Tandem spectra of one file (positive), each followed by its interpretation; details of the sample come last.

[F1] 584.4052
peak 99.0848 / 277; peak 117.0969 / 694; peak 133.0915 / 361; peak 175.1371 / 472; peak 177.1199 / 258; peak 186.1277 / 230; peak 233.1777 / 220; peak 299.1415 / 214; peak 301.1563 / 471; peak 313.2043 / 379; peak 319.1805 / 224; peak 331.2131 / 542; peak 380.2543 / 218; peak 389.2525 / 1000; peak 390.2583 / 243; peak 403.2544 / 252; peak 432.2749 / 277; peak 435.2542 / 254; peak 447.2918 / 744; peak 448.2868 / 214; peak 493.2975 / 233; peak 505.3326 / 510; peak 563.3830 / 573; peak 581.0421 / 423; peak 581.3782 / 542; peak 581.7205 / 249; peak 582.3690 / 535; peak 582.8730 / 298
Tentative composition C28H58NO11+. The call may need more than this one scan. Much of the strong signal is not assigned to this ion. tR 9.2 min.

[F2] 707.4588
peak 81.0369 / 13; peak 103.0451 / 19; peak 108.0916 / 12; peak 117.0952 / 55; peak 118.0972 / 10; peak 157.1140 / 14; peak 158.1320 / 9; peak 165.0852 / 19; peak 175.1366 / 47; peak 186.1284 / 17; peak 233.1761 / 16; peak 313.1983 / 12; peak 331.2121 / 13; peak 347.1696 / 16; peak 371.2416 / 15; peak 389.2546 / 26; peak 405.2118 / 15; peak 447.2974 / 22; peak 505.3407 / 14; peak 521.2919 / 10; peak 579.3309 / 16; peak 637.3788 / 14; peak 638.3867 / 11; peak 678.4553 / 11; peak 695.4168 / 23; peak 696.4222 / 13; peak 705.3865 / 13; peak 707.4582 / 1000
Tentative composition C34H68NaO13+. A better scan would help confirm this. tR 8.2 min.

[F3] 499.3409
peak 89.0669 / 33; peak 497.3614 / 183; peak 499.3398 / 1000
Tentative composition C29H48NaO5+. A better scan would help confirm this. tR 8.1 min.

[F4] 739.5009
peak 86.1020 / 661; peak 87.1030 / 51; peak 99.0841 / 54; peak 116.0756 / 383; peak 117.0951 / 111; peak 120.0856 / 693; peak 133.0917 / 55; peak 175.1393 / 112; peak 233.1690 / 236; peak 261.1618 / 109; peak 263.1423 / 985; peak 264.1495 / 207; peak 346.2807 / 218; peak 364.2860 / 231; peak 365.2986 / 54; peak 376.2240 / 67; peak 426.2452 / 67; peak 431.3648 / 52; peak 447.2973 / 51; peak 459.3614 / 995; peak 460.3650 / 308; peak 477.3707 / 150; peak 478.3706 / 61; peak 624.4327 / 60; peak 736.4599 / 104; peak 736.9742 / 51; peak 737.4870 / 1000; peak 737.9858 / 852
Tentative composition C42H67N4O7+. A better scan would help confirm this. tR 7.9 min.

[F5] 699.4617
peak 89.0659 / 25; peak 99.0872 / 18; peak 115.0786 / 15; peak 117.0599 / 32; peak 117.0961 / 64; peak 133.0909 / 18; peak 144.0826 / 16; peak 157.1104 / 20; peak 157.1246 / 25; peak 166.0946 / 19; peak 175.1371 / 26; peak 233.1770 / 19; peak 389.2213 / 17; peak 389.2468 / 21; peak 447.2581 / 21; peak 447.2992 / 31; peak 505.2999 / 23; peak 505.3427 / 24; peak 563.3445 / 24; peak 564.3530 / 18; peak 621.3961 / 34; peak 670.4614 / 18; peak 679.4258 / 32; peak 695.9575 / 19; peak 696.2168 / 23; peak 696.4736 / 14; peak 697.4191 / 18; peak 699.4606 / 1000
Fragments with one fitting formula: 157.1246 C9H17O2+, 144.0826 C10H10N+. tR 8.6 min.

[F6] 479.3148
peak 89.0640 / 28; peak 165.0964 / 93; peak 166.1038 / 33; peak 205.1259 / 48; peak 327.1967 / 73; peak 395.2604 / 139; peak 396.2619 / 42; peak 461.3065 / 43 C29H42NaO3+; peak 479.3159 / 1000 precursor
Likely formula C29H44O4 ([M+Na]+, ion C29H44NaO4+). tR 7.6 min.
Ranked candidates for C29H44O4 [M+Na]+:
- CC(C)=CC(O)C(O)C(C)=CCCC(C)=CCCC1(C)CCc2c(C)c(O)c(C)c(C)c2O1 (in silico) (0.08)
- CC(=CCCC(C)=CCCC1(C)CCc2c(C)c(O)c(C)c(C)c2O1)CCC=C(CO)CO (0.04)
- none of these (0.88)

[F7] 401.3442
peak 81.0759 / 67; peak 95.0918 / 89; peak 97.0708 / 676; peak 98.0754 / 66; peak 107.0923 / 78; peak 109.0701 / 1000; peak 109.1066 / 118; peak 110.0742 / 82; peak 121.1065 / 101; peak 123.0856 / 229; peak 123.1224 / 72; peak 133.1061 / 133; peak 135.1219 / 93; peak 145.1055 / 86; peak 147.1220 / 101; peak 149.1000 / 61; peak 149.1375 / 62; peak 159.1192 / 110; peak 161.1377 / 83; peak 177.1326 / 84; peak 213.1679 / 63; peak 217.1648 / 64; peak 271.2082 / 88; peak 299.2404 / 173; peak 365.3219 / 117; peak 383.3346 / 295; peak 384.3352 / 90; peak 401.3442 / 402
Likely formula C27H44O2 ([M+H]+, ion C27H45O2+). Much of the strong signal is not assigned to this ion. tR 8.2 min.

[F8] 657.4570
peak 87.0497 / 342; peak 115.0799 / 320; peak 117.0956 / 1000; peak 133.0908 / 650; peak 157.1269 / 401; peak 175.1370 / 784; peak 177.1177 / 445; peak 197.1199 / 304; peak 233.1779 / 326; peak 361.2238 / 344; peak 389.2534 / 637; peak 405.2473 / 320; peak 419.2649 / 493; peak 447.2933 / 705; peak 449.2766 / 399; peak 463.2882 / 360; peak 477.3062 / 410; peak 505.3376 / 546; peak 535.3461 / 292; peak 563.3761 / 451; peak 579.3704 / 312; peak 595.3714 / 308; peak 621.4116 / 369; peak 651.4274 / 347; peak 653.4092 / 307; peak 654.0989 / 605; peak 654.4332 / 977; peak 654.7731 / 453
Tentative composition C34H66NaO10+. The call may need more than this one scan. Much of the strong signal is not assigned to this ion. tR 9.6 min.

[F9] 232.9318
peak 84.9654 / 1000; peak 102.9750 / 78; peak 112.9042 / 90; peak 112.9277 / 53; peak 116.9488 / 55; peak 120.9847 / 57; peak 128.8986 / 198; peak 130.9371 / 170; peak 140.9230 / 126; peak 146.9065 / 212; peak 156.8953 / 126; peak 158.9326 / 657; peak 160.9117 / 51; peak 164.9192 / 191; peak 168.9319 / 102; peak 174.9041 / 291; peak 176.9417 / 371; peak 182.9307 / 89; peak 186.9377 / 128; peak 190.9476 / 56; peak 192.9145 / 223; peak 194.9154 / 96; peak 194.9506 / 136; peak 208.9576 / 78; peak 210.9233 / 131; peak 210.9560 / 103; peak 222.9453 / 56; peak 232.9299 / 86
Reads as inorganic or metal-containing ion. tR 12.5 min.

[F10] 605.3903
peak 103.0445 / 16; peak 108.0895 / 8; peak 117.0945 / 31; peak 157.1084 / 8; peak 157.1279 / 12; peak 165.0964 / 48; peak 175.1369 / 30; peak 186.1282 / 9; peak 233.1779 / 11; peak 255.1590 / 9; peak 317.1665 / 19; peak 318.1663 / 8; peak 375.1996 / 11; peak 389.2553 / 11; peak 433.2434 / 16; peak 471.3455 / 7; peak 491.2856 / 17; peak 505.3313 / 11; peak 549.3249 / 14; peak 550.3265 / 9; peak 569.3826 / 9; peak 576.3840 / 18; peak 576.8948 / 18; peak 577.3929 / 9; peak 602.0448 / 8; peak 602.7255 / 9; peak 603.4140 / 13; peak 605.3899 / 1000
Losses from the precursor: CO to 577.3929, C4H8 to 549.3249. tR 7.8 min.

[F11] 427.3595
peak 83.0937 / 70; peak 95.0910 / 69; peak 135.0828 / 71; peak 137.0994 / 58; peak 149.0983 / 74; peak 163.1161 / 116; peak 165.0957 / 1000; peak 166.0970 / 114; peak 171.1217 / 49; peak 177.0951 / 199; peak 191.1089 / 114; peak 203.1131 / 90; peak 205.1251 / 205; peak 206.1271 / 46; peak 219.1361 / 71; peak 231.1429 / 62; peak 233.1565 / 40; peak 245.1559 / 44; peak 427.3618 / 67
Composition C29H47O2+; not identified further. A better scan would help confirm this. Much of the strong signal is not assigned to this ion. tR 8.3 min.

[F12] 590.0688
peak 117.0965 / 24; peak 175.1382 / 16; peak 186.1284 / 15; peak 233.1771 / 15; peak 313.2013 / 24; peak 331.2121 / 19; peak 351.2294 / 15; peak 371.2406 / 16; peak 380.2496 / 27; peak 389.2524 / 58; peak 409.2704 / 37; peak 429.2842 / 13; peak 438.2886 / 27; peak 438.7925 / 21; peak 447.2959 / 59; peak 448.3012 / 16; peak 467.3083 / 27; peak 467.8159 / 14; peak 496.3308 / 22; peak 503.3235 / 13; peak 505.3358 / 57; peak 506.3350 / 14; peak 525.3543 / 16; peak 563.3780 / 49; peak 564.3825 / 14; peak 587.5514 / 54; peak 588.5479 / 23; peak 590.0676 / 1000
Reads as inorganic or metal-containing ion. A better scan would help confirm this. tR 10.1 min.

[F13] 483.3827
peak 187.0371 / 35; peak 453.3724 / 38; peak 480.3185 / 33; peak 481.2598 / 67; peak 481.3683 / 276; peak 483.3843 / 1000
Tentative composition C30H52NaO3+. A better scan would help confirm this. tR 8.2 min.

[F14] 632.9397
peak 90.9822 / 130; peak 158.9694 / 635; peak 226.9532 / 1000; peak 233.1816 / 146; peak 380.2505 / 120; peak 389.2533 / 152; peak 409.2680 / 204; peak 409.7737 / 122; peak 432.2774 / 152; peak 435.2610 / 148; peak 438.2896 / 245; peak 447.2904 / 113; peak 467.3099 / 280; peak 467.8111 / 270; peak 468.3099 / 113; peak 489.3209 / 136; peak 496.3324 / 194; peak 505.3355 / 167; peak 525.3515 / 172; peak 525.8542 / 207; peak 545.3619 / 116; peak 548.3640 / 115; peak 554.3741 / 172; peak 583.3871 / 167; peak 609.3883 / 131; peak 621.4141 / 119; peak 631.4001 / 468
Reads as inorganic or metal-containing ion. A better scan would help confirm this. tR 12.0 min.

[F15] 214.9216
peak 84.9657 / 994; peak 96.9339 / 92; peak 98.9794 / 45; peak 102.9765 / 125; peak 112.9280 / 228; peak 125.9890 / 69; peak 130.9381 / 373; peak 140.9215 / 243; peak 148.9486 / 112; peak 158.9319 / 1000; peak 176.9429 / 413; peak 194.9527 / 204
Reads as inorganic or metal-containing ion. tR 12.5 min.

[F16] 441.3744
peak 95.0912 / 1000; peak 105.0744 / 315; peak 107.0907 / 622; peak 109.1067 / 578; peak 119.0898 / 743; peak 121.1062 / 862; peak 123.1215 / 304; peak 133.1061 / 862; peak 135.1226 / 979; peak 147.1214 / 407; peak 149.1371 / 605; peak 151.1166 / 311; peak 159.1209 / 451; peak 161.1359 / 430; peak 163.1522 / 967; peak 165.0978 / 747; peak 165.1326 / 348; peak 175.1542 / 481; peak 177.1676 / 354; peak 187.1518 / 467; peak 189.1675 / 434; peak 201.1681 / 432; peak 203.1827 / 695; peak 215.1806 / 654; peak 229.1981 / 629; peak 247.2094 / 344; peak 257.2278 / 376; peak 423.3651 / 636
Composition C30H49O2+; not identified further. A better scan would help confirm this. Much of the strong signal is not assigned to this ion. tR 7.6 min.

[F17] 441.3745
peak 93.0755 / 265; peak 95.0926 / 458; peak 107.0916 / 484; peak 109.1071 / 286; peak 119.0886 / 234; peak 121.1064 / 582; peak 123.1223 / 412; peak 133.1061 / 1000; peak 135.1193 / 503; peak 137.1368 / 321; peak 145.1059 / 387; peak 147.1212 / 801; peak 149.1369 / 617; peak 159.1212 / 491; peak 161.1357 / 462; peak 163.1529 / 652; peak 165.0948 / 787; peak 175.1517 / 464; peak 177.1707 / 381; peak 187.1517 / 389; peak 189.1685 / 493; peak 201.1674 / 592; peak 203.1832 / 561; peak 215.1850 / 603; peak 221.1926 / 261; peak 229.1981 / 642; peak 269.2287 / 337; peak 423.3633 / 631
Composition C30H49O2+; not identified further. A better scan would help confirm this. Much of the strong signal is not assigned to this ion. tR 7.6 min.

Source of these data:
Sample origin: Mus musculus
Mass spectrometer: impact
Sample metadata: extract: 50% methanol; treatment: uninfected control; time: day 3 post-infection; infection phase: post; material: feces; latitude and longitude as deposited: 32.84 N, 117.26 W; health: healthy; method: LC-MS C18 positive ESI, maXis Impact
MassIVE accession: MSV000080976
